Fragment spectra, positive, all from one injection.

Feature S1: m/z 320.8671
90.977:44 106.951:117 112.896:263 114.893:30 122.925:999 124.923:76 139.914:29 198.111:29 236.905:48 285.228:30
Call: Reads as inorganic or metal-containing ion. A better scan would help confirm this. tR 0.2 min.

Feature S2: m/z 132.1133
55.055:127[C4H7+] 58.066:131[C3H8N+] 59.073:119 60.056:194 72.081:283[C4H10N+] 72.937:121 73.065:324[C4H9O+] 90.091:263[C4H12NO+] 113.964:106 132.113:999[C5H14N3O+ precursor]
Call: Tentative composition C5H14N3O+. tR 0.3 min.
Possible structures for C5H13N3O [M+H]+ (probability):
- N-carbamoylputrescine, NCCCCNC(N)=O: 0.05
- 4-Guanidino-1-butanol, N=C(N)NCCCCO: 0.05
- something else: 0.90

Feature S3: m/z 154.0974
72.937:132 95.060:999[C5H7N2+ (*CCc1c[nH]cn1)] 96.044:74[C5H6NO+] 96.064:66 112.087:292[C5H10N3+] 113.964:378 131.974:81 136.087:273[C7H10N3+] 137.071:144[C7H9N2O+] 154.097:448[C7H12N3O+ precursor]
Call: [M+H]+ of C7H11N3O, probably N-Acetylhistamine, CC(=O)NCCc1c[nH]cn1. tR 0.3 min.
Possible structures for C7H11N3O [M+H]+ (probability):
- N-Acetylhistamine, CC(=O)NCCc1c[nH]cn1: 0.88
- something else: 0.12

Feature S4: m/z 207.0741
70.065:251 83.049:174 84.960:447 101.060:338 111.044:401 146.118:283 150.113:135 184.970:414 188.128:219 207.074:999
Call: Composition C8H12N2NaO3+; not identified further. This ion alone may not settle the call. tR 0.4 min.

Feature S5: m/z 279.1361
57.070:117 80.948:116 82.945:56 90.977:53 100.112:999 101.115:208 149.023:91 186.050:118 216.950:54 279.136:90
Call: Fragments with one fitting formula: 100.112 C6H14N+, 57.070 C4H9+. Formula: undetermined. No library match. tR 0.9 min.

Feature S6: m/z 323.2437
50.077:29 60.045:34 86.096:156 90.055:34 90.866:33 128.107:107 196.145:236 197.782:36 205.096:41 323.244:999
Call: Candidate ion formulas, none certain: C17H31N4O2+ (score 0.54, explains 68%). Top candidate: [M+H]+ of C17H30N4O2. If C17H31N4O2+: fragment formulas: 196.145 C10H18N3O+, 128.107 C7H14NO+, 90.055 C3H8NO2+, 86.096 C5H12N+, 60.045 C2H6NO+. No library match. tR 0.9 min.

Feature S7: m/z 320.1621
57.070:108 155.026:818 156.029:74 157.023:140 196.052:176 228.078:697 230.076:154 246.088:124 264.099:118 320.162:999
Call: Neutral losses: C4H8 to 264.099. Fragments with one fitting formula: 57.070 C4H9+. Formula: undetermined. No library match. tR 1.0 min.

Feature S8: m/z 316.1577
57.070:118[C4H9+] 102.091:120[C5H12NO+] 150.037:101[C8H8NS+] 155.016:228[C7H7O2S+] 171.011:205[C7H7O3S+] 196.043:557 214.053:474[C9H12NO3S+] 215.057:95 270.116:999[C13H20NO3S+] 271.119:165
Call: Tentative composition C15H26NO4S+. tR 2.6 min.

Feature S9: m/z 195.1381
89.060:300 93.070:127[C7H9+] 113.964:242 125.964:166 126.972:135 131.951:236 133.101:148[C10H13+] 135.117:999[C10H15+] 149.962:266 172.978:204
Call: C12H19O2+; most likely C12H18O2 as [M+H]+. No structure assigned. tR 2.6 min.

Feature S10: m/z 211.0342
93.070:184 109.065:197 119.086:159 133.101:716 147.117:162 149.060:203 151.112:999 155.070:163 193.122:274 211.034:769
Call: Formula: undetermined. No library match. tR 2.6 min.

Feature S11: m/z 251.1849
57.034:51[C3H5O+] 59.050:999[C3H7O+] 60.053:39 97.044:33 117.091:147[C6H13O2+] 144.946:34
Call: Tentatively Tetrapropylene glycol, CC(O)COC(C)COC(C)COC(C)CO (C12H26O5, [M+H]+). Class: Organooxygen compounds. tR 2.7 min.
Possible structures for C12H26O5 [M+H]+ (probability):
- Tetrapropylene glycol, CC(O)COC(C)COC(C)COC(C)CO: 0.53
- CC(O)COCC(C)OC(C)COCC(C)O: 0.07
- 1-[2-[2-(2-hydroxypropoxy)propoxy]propoxy]propan-2-ol, CC(O)COCC(C)OCC(C)OCC(C)O: 0.06
- 3-[3-[3-(3-hydroxypropoxy)propoxy]propoxy]propan-1-ol, OCCCOCCCOCCCOCCCO: 0.04
- something else: 0.30

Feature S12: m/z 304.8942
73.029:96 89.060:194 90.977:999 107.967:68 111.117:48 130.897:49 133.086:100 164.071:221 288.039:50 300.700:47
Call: Fragments with one fitting formula: 89.060 C4H9O2+, 73.029 C3H5O2+. Often a marker: 89.060 (polyethylene glycol unit); isomers are possible. Formula: undetermined. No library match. tR 2.8 min.

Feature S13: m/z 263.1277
80.948:79 113.060:106[C6H9O2+] 128.954:313 149.060:45[C9H9O2+] 161.060:105[C10H9O2+] 168.049:33 191.070:48[C11H11O3+] 203.107:999[C13H15O2+] 204.110:139 245.117:64[C15H17O3+]
Call: C15H19O4+; most likely C15H18O4 as [M+H]+. No structure assigned. tR 3.3 min.

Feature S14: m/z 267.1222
57.034:130[C3H5O+] 69.034:524[C4H5O+] 83.049:173[C5H7O+] 85.028:181[C4H5O2+] 90.977:174 93.070:246[C7H9+] 119.049:171[C8H7O+] 121.065:999[C8H9O+] 147.065:147[C6H11O4+] 226.253:141
Call: C14H19O5+; most likely C14H18O5 as [M+H]+. No structure assigned. tR 4.4 min.

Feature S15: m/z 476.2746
90.977:137 120.966:331 195.003:164[C3H9NaO6P+] 226.951:96 313.274:252[C19H37O3+] 415.222:311[C19H37NaO6P+] 416.227:113 433.232:999[C19H39NaO7P+] 434.235:264 476.274:203[C21H44NNaO7P+ precursor]
Call: A weak lead: LPE 16:0, C21H44NO7P, [M+Na]+. A better scan would help confirm this. tR 5.2 min.

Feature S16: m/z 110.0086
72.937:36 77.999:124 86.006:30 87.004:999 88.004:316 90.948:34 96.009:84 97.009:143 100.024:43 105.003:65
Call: Likely magnesium adduct ion: MgC3H4NO2+. tR 5.3 min.

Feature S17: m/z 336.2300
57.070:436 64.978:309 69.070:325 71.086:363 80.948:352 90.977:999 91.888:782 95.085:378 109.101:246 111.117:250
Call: Fragments with one fitting formula: 111.117 C8H15+, 109.101 C8H13+, 95.085 C7H11+, 71.086 C5H11+, 69.070 C5H9+, 57.070 C4H9+. Formula: undetermined. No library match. tR 5.6 min.

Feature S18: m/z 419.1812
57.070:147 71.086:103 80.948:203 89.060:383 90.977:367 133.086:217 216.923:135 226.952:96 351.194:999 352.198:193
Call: Fragments with one fitting formula: 133.086 C6H13O3+, 89.060 C4H9O2+, 71.086 C5H11+. Often a marker: 133.086 (polyethylene glycol unit), 89.060 (polyethylene glycol unit); isomers are possible. Formula: undetermined. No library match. tR 5.8 min.

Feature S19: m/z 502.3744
57.070:101[C4H9+] 71.086:310[C5H11+] 85.101:165[C6H13+] 89.060:999 121.065:416[C8H9O+] 133.086:458 165.091:246[C10H13O2+] 247.206:136[C17H27O+] 291.232:196 359.206:245[C18H31O7+]
Call: [M+NH4]+ of C27H48O7; a weak lead is CCCCCCCCCc1ccc(OCCOCCOCCOCCOCCOCCO)cc1 or something close to it. tR 5.9 min.
Possible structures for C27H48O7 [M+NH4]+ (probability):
- CCCCCCC(C)(C)c1ccc(OCCOCCOCCOCCOCCOCCO)cc1: 0.21
- CCCCCCCCCc1ccc(OCCOCCOCCOCCOCCOCCO)cc1: 0.14
- something else: 0.65

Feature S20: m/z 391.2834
57.070:132[C4H9+] 71.086:129[C5H11+] 89.060:302 111.117:114[C8H15+] 133.086:171 149.023:999[C8H5O3+] 167.034:98[C8H7O4+] 195.123:313 351.194:109 375.311:114
Call: Tentative composition C24H39O4+. Class: Benzene and substituted derivatives. tR 6.0 min.

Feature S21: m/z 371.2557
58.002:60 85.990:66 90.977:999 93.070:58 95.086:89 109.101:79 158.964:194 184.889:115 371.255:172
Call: Composition C22H36NaO3+; not identified further. This ion alone may not settle the call. Some main peaks are unassigned, so the spectrum may be mixed. tR 6.3 min.

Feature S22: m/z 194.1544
58.066:153[C3H8N+] 89.060:330 93.070:104[C7H9+] 107.086:131[C8H11+] 113.964:85 124.087:211 133.086:88 135.044:427 135.117:999[C10H15+] 194.154:268[C12H20NO+ precursor]
Call: C12H20NO+; most likely C12H19NO as [M+H]+. No structure assigned. A better scan would help confirm this. tR 6.7 min.

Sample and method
Source: Homo sapiens
Instrument: Q Exactive
Method: positive mode, Q Exactive
Clinical group: schizophrenia
Material: stool
Data set: Schizophrenia and aging study
Repository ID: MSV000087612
